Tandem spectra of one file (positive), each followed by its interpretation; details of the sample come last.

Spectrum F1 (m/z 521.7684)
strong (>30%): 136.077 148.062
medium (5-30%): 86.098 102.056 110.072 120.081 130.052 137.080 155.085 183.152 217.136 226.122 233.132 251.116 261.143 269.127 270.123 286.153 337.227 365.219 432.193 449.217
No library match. No formula scored well. Small ions: 155.085 C12H11+, 120.081 C8H10N+. tR 230 s.

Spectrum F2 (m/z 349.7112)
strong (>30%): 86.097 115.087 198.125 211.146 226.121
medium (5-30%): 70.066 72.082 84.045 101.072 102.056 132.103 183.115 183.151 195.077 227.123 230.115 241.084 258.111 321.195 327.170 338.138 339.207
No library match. No formula scored well. Small ions: 115.087 C5H11N2O+, 101.072 C4H9N2O+, 86.097 C5H12N+, 84.045 C4H6NO+. tR 231 s.

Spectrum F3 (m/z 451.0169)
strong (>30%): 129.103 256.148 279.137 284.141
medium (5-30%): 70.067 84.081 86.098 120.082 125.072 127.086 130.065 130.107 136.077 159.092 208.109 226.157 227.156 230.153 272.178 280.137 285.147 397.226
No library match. No formula scored well. Small ions: 130.065 C9H8N+, 84.081 C5H10N+. tR 233 s.

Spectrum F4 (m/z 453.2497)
strong (>30%): 86.097 [C5H12N+] 112.088 132.103 136.076 [C8H10NO+] 259.158 276.182 [C16H24N2O2+•] 304.181 [C20H22N3+] 418.225
medium (5-30%): 84.045 [C4H6NO+] 102.056 116.073 120.082 129.103 155.121 157.108 [C6H13N4O+] 260.160 287.154 [C20H19N2+] 347.224 [C22H27N4+] 373.199 [C20H27N3O4+•] 390.230 401.198 [C24H25N4O2+ loss of CH8O2] 419.222 [C25H29N3O3+•]
Best ion formula, uncertain: C25H33N4O4+. Another ion of the same compound would help confirm this. Confidence 0.63. tR 228 s.

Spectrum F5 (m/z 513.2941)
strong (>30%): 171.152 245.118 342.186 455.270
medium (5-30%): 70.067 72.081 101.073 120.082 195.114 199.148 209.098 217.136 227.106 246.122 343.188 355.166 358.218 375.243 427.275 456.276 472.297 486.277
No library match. No formula scored well. Small ions: 72.081 C4H10N+. tR 260 s.

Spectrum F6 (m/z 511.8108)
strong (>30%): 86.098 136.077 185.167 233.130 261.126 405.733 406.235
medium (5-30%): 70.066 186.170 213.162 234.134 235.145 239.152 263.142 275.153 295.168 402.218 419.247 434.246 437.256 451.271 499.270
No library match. No formula scored well. Small ions: 70.066 C4H8N+. tR 255 s.

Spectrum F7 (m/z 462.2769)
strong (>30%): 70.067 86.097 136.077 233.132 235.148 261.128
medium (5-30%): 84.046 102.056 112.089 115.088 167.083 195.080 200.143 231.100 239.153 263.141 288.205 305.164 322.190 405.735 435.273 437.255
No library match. No formula scored well. Small ions: 102.056 C4H8NO2+. tR 245 s.

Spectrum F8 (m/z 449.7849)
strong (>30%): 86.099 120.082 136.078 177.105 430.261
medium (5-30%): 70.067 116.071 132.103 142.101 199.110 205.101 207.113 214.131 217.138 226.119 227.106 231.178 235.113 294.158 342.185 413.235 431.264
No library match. No formula scored well. Small ions: 116.071 C5H10NO2+. tR 265 s.

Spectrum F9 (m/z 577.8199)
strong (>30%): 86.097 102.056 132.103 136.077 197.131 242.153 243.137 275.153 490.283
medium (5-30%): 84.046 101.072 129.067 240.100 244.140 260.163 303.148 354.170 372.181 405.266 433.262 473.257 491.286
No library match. No formula scored well. Small ions: 132.103 C6H14NO2+, 101.072 C4H9N2O+. tR 248 s.

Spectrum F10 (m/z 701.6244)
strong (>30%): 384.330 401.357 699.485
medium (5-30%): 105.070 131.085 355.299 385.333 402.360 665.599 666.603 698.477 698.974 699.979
Best ion formula, uncertain: C44H81N2O4+. This scan alone may not settle the call. Much of the strong signal is not assigned to this ion. tR 576 s.

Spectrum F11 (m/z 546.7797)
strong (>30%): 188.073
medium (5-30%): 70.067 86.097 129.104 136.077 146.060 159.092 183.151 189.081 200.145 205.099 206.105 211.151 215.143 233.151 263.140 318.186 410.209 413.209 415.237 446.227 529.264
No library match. No formula scored well. Small ions: 86.097 C5H12N+. tR 246 s.

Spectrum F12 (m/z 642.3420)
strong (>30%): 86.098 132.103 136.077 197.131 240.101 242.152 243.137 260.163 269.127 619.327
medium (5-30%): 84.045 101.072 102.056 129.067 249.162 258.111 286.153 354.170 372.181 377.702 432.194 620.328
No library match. No formula scored well. Small ions: 101.072 C4H9N2O+, 84.045 C4H6NO+. tR 255 s.

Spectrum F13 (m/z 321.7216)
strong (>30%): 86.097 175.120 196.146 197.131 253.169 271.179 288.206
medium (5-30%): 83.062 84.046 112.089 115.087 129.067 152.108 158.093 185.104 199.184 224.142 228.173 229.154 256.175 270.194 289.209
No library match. No formula scored well. Small ions: 115.087 C5H11N2O+, 86.097 C5H12N+. tR 232 s.

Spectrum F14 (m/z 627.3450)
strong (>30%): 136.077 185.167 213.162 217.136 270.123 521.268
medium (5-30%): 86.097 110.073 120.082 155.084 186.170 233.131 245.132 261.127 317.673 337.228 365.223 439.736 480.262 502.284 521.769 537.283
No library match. No formula scored well. Small ions: 86.097 C5H12N+. tR 252 s.

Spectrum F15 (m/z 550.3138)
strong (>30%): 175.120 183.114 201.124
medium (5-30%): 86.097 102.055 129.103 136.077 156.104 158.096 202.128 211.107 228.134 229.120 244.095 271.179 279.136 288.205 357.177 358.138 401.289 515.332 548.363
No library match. No formula scored well. Small ions: 158.096 C11H12N+, 102.055 C4H8NO2+, 86.097 C5H12N+. tR 229 s.

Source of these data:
Source given for the study: food metagenome
MS platform: maXis
Material: food and beverage
Method: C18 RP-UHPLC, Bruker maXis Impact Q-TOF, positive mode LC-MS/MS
Extract: ethanol
Data set: Global Foodomics dataset 3500
Tags: food
